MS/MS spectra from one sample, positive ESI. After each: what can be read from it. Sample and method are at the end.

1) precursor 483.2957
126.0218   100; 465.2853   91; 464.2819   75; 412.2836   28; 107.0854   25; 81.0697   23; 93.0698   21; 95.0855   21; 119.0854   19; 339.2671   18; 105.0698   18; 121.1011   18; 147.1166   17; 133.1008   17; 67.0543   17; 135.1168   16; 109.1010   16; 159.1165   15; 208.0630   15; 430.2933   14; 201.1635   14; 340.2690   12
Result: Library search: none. No confident formula. Neutral losses: H2O to 465.2853. Low-mass fragments fit 159.1165 C12H15+, 147.1166 C11H15+, 135.1168 C10H15+, 133.1008 C10H13+, 121.1011 C9H13+, 119.0854 C9H11+, 109.1010 C8H13+, 107.0854 C8H11+, 105.0698 C8H9+, 95.0855 C7H11+, 93.0698 C7H9+, 81.0697 C6H9+, 67.0543 C5H7+. Eluted at 345 s.

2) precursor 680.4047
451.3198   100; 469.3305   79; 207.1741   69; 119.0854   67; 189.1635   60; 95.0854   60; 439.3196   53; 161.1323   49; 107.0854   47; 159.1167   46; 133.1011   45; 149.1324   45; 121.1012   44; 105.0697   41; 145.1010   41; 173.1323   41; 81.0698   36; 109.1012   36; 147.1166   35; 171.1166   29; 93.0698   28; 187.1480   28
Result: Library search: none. Tentative formulas, best first: C42H54N3O5+ (score 0.09, explains 100%). Low-mass fragments fit 173.1323 C13H17+, 171.1166 C13H15+, 161.1323 C12H17+, 159.1167 C12H15+, 149.1324 C11H17+, 147.1166 C11H15+, 145.1010 C11H13+, 133.1011 C10H13+, 121.1012 C9H13+, 119.0854 C9H11+, 109.1012 C8H13+, 107.0854 C8H11+, 105.0697 C8H9+, 95.0854 C7H11+, 93.0698 C7H9+, 81.0698 C6H9+. Eluted at 350 s.

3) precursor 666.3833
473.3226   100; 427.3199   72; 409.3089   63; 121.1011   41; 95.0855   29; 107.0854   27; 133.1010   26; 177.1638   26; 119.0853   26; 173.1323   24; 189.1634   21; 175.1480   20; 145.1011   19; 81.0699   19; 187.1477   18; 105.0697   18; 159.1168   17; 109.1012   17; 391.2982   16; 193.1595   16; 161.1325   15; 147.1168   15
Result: Ion C35H56NO11+, likely [M+NH4]+ of C35H52O11; structure open. (p = 0.86). Eluted at 358 s.
Peaks:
- 81.0699 C6H9+
- 95.0855 C7H11+
- 105.0697 C8H9+
- 107.0854 C8H11+
- 109.1012 C8H13+
- 119.0853 C9H11+
- 121.1011 C9H13+
- 133.1010 C10H13+
- 145.1011 C11H13+
- 147.1168 C11H15+
- 159.1168 C12H15+
- 161.1325 C12H17+
- 173.1323 C13H17+
- 175.1480 C13H19+
- 177.1638 C13H21+
- 187.1477 C14H19+
- 189.1634 C14H21+
- 193.1595 C13H21O+
- 391.2982 C28H39O+
- 409.3089 C28H41O2+
- 427.3199 C28H43O3+

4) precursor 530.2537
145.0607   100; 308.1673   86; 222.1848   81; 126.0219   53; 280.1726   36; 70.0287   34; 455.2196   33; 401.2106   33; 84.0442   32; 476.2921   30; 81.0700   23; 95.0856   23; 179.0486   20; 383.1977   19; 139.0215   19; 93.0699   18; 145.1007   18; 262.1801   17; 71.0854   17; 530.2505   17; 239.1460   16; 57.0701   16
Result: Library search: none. Tentative formulas, best first: C24H40N3O8S+ (score 0.12, explains 95%). Neutral losses: C5H7NO3 to 401.2106. Low-mass fragments fit 145.1007 C11H13+, 145.0607 C5H9N2O3+, 95.0856 C7H11+, 93.0699 C7H9+, 84.0442 C4H6NO+, 81.0700 C6H9+, 71.0854 C5H11+, 70.0287 C3H4NO+, 57.0701 C4H9+. Often a marker: 84.0442 (glutamate or glutamine fragment); isomers are possible. Eluted at 358 s.

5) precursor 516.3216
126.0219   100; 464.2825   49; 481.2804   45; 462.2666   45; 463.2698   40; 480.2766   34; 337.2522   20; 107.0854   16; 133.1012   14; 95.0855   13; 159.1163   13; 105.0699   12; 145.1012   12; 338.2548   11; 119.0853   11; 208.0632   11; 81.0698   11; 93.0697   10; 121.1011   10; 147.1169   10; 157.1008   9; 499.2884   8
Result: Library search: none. No confident formula. Low-mass fragments fit 159.1163 C12H15+, 157.1008 C12H13+, 147.1169 C11H15+, 145.1012 C11H13+, 133.1012 C10H13+, 121.1011 C9H13+, 119.0853 C9H11+, 107.0854 C8H11+, 105.0699 C8H9+, 95.0855 C7H11+, 93.0697 C7H9+, 81.0698 C6H9+. Eluted at 373 s.

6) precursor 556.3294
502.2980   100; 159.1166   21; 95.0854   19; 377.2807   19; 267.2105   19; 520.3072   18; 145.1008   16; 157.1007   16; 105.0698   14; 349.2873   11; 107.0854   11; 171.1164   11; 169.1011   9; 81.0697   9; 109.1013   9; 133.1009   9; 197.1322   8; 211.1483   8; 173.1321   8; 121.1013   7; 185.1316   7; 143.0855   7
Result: Ion C29H50NO7S+, likely [M+H]+ of C29H49NO7S; structure open. Class: Steroids and steroid derivatives. (p = 0.82). Eluted at 378 s.
Peaks:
- 81.0697 C6H9+
- 95.0854 C7H11+
- 105.0698 C8H9+
- 107.0854 C8H11+
- 109.1013 C8H13+
- 121.1013 C9H13+
- 133.1009 C10H13+
- 143.0855 C11H11+
- 145.1008 C11H13+
- 157.1007 C12H13+
- 159.1166 C12H15+
- 169.1011 C13H13+
- 171.1164 C13H15+
- 173.1321 C13H17+
- 185.1316 C14H17+
- 197.1322 C15H17+
- 211.1483 C16H19+
- 267.2105 C20H27+
- 349.2873 C26H37+
- 502.2980 C29H44NO4S+ (loss of 3 H2O)
- 520.3072 C29H46NO5S+ (loss of 2 H2O)

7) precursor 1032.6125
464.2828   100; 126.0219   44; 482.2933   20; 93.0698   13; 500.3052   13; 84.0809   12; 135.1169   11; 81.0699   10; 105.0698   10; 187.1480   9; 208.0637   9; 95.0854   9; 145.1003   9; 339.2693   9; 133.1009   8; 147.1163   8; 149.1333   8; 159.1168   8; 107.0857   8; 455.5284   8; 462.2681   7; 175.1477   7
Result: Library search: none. No confident formula. Low-mass fragments fit 159.1168 C12H15+, 147.1163 C11H15+, 145.1003 C11H13+, 135.1169 C10H15+, 133.1009 C10H13+, 107.0857 C8H11+, 105.0698 C8H9+, 95.0854 C7H11+, 93.0698 C7H9+, 84.0809 C5H10N+, 81.0699 C6H9+. Eluted at 381 s.

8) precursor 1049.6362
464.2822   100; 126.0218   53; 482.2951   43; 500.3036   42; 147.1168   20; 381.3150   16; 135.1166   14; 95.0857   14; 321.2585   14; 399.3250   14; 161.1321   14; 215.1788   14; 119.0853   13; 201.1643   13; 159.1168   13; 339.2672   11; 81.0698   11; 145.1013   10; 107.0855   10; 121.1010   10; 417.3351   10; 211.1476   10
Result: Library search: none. No confident formula. Low-mass fragments fit 161.1321 C12H17+, 159.1168 C12H15+, 147.1168 C11H15+, 145.1013 C11H13+, 135.1166 C10H15+, 121.1010 C9H13+, 119.0853 C9H11+, 107.0855 C8H11+, 95.0857 C7H11+, 81.0698 C6H9+. Eluted at 382 s.

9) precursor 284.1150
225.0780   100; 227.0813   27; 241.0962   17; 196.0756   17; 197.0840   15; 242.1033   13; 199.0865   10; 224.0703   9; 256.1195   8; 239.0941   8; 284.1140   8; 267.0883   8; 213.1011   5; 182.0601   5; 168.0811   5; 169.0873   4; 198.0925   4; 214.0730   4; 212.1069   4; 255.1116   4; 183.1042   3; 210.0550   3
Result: Ion C14H14N5O2+, likely [M+H]+ of C14H13N5O2; structure open. Eluted at 385 s.

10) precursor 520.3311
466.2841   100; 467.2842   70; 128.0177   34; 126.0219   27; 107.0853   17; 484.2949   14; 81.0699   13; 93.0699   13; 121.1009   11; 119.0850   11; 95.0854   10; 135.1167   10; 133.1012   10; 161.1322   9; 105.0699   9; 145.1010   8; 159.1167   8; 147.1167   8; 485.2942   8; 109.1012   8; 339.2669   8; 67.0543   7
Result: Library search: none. No confident formula. Low-mass fragments fit 161.1322 C12H17+, 159.1167 C12H15+, 147.1167 C11H15+, 145.1010 C11H13+, 135.1167 C10H15+, 133.1012 C10H13+, 121.1009 C9H13+, 119.0850 C9H11+, 109.1012 C8H13+, 107.0853 C8H11+, 105.0699 C8H9+, 95.0854 C7H11+, 93.0699 C7H9+, 81.0699 C6H9+, 67.0543 C5H7+. Eluted at 386 s.

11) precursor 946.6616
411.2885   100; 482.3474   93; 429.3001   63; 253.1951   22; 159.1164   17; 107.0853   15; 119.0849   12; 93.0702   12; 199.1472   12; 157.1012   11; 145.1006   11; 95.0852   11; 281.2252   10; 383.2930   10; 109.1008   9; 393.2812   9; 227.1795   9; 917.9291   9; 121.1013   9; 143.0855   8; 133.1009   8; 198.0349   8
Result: Ion C54H92NO12+, likely [2M+NH4]+ of C27H44O6; structure open. Class: Steroids and steroid derivatives. Another ion of the same compound would help confirm this. (p = 0.81). Eluted at 390 s.
Peaks:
- 93.0702 C7H9+
- 95.0852 C7H11+
- 107.0853 C8H11+
- 109.1008 C8H13+
- 119.0849 C9H11+
- 121.1013 C9H13+
- 133.1009 C10H13+
- 143.0855 C11H11+
- 145.1006 C11H13+
- 157.1012 C12H13+
- 159.1164 C12H15+
- 199.1472 C15H19+
- 227.1795 C17H23+
- 253.1951 C19H25+
- 281.2252 C21H29+
- 383.2930 C26H39O2+
- 411.2885 C27H39O3+
- 429.3001 C27H41O4+
- 482.3474 C27H48NO6+

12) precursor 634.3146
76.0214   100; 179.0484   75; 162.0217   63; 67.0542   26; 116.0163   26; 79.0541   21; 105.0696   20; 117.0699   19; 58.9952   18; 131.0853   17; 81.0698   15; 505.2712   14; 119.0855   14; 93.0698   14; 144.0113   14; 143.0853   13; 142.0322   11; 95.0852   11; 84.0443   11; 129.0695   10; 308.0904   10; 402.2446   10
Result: Tentatively CCCCCCCCCC=CC=CC=C(C=CC=CC=CC(=O)O)NC(CCC(=O)NC(CS)C(=O)NCC(=O)O)C(=O)O or a related isomer (C32H47N3O8S, [M+H]+). Class: Carboxylic acids and derivatives. (p = 0.52). Eluted at 396 s.
Peaks:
- 58.9952 C2H3S+
- 67.0542 C5H7+
- 76.0214 C2H6NS+
- 79.0541 C6H7+
- 81.0698 C6H9+
- 84.0443 C4H6NO+
- 93.0698 C7H9+
- 95.0852 C7H11+
- 105.0696 C8H9+
- 116.0163 C4H6NOS+
- 117.0699 C9H9+
- 119.0855 C9H11+
- 129.0695 C10H9+
- 131.0853 C10H11+
- 142.0322 C6H8NOS+
- 143.0853 C11H11+
- 144.0113 C5H6NO2S+
- 162.0217 C5H8NO3S+
- 402.2446 C24H36NO2S+
- 505.2712 C27H41N2O5S+
Ranked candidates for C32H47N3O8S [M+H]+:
- 7% CCCCCCC(CCC=CC=CC=CC=CC=CC=CC(=O)O)NC(CCC(=O)NC(CS)C(=O)NCC(=O)O)C(=O)O
- 6% CCCCCCCCCC=CC=CC=C(C=CC=CC=CC(=O)O)NC(CCC(=O)NC(CS)C(=O)NCC(=O)O)C(=O)O
- 5% CCCCCCC(CCC=CC=CC=CC=CC=CC=CC(=O)O)N(CC(=O)O)C(=O)C(CS)NC(=O)CCC(N)C(=O)O
- 3% CCCCCCCCCC=CC=CC=C(C=CC=CC=CC(=O)O)N(CC(=O)O)C(=O)C(CS)NC(=O)CCC(N)C(=O)O
- 79% none of these

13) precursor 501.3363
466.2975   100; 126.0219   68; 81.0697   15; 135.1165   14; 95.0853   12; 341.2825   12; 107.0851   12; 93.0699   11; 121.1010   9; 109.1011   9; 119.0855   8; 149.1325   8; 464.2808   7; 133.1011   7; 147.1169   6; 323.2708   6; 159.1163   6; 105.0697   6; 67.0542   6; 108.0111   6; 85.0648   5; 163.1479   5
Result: [M+NH4]+ of C26H45NO5S; probably Taurolithocholic acid, CC(CCC(=O)NCCS(=O)(=O)O)C1CCC2C3CCC4CC(O)CCC4(C)C3CCC12C or a near isomer. Class: Steroids and steroid derivatives. (p = 0.89). Eluted at 428 s.
Peaks:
- 67.0542 C5H7+
- 81.0697 C6H9+
- 85.0648 C5H9O+
- 93.0699 C7H9+
- 95.0853 C7H11+
- 105.0697 C8H9+
- 107.0851 C8H11+
- 108.0111 C2H6NO2S+
- 109.1011 C8H13+
- 119.0855 C9H11+
- 121.1010 C9H13+
- 126.0219 C2H8NO3S+
- 133.1011 C10H13+
- 135.1165 C10H15+
- 147.1169 C11H15+
- 149.1325 C11H17+
- 159.1163 C12H15+
- 163.1479 C12H19+
- 341.2825 C24H37O+
- 466.2975 C26H44NO4S+ (loss of H2O + NH3)
Ranked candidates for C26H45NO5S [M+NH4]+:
- 11% Taurolithocholic acid, CC(CCC(=O)NCCS(=O)(=O)O)C1CCC2C3CCC4CC(O)CCC4(C)C3CCC12C
- 89% none of these

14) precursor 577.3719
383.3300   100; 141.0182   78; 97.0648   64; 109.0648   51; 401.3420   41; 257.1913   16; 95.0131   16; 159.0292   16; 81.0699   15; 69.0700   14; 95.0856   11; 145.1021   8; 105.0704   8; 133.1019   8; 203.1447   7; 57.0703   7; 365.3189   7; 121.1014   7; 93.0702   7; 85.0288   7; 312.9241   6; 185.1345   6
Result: Ion C33H53O8+, likely [M+H]+ of C33H52O8; structure open. Class: Steroids and steroid derivatives. (p = 0.87). Eluted at 434 s.
Peaks:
- 57.0703 C4H9+
- 69.0700 C5H9+
- 81.0699 C6H9+
- 85.0288 C4H5O2+
- 93.0702 C7H9+
- 95.0131 C5H3O2+
- 95.0856 C7H11+
- 97.0648 C6H9O+
- 105.0704 C8H9+
- 109.0648 C7H9O+
- 121.1014 C9H13+
- 133.1019 C10H13+
- 141.0182 C6H5O4+
- 159.0292 C6H7O5+
- 365.3189 C27H41+
- 383.3300 C27H43O+
- 401.3420 C27H45O2+
Ranked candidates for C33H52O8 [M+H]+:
- 5% CC(C)CCCC(C)C1C(OC2OC(C(=O)O)C(O)C(O)C2O)CC2C3CCC4=CC(=O)CCC4(C)C3CCC21C (in silico)
- 3% CC(CCCC(C)C1CCC2C3CCC4=CC(=O)CCC4(C)C3CCC12C)COC1OC(C(=O)O)C(O)C(O)C1O (in silico)
- 3% CC(C)CCC(OC1OC(C(=O)O)C(O)C(O)C1O)C(C)C1CCC2C3CCC4=CC(=O)CCC4(C)C3CCC12C (in silico)
- 89% none of these

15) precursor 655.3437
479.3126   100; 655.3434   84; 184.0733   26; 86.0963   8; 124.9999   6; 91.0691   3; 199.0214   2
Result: Tentative composition C35H52NaO10+. (p = 0.66). Eluted at 437 s.
Peaks:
- 184.0733 C9H12O4+•
- 479.3126 C29H44NaO4+
- 655.3434 C35H52NaO10+ precursor

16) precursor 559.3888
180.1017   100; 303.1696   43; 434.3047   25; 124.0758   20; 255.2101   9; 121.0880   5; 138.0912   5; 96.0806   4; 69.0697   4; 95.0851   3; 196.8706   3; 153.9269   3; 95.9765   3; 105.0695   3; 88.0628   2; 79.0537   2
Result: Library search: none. Tentative formulas, best first: C36H51N2O3+ (score 0.60, explains 90%). The first would be C36H50N2O3 as [M+H]+. Under C36H51N2O3+: main product ions: 434.3047 C29H40NO2+, 303.1696 C17H23N2O3+, 255.2101 C19H27+, 180.1017 C10H14NO2+, 138.0912 C8H12NO+, 124.0758 C7H10NO+. Eluted at 518 s.

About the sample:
Organism: Mus musculus
Instrument: Q Exactive
Genotype: wild type
Material: gallbladder
Extract: 70% methanol
Dataset: BAAT knockout mouse metabolome
Keywords: Mouse, bile acid, BAAT
Accession: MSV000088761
